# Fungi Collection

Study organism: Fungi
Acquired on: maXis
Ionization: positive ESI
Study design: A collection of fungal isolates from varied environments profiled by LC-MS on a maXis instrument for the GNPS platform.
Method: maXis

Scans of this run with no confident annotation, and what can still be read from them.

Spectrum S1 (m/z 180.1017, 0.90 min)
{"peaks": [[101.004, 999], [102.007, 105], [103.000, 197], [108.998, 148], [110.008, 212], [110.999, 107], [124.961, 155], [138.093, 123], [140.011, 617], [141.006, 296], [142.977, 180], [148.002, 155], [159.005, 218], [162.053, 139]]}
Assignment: Ion formula probably C10H14NO2+. Some main peaks are unassigned, so the spectrum may be mixed.

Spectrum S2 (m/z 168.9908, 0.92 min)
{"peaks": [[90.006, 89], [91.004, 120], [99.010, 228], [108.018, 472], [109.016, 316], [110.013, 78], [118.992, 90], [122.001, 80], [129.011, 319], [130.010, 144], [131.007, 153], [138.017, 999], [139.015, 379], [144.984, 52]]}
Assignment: Likely magnesium adduct ion: MgC6H6O2Cl+. Confidence 0.50.

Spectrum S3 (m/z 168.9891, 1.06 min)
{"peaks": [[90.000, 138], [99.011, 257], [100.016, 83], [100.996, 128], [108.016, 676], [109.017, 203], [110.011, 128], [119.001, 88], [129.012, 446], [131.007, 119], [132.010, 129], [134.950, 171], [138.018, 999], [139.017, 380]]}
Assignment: Likely magnesium adduct ion: MgC6H6O2Cl+. Confidence 0.50.

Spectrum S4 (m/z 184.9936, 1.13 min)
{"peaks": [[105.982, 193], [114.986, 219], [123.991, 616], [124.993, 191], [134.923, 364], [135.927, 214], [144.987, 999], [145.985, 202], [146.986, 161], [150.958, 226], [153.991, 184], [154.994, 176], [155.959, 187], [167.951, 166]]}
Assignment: Reads as inorganic or metal-containing ion. This scan alone may not settle the call. Confidence 0.78.

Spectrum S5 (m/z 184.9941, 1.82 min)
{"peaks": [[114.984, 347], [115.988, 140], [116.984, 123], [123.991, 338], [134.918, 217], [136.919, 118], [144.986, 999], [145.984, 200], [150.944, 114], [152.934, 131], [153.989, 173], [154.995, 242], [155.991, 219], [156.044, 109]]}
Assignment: Reads as inorganic or metal-containing ion. This scan alone may not settle the call. Confidence 0.78.

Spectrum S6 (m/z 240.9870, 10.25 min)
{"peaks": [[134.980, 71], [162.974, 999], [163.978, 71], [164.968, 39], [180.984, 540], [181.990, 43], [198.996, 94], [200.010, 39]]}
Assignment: Reads as inorganic or metal-containing ion. Confidence 0.80.

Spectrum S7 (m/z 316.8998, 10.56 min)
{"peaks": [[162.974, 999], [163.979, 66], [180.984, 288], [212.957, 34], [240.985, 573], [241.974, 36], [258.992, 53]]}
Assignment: Reads as inorganic or metal-containing ion. Confidence 0.80.

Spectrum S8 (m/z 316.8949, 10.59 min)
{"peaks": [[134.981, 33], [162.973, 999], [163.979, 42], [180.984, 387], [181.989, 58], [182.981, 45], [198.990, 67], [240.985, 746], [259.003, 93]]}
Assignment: Reads as inorganic or metal-containing ion. Confidence 0.80.

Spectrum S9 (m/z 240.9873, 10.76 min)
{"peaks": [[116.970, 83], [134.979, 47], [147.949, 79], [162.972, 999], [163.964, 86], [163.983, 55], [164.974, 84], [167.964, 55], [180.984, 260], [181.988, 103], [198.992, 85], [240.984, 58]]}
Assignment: Reads as inorganic or metal-containing ion. Confidence 0.80.
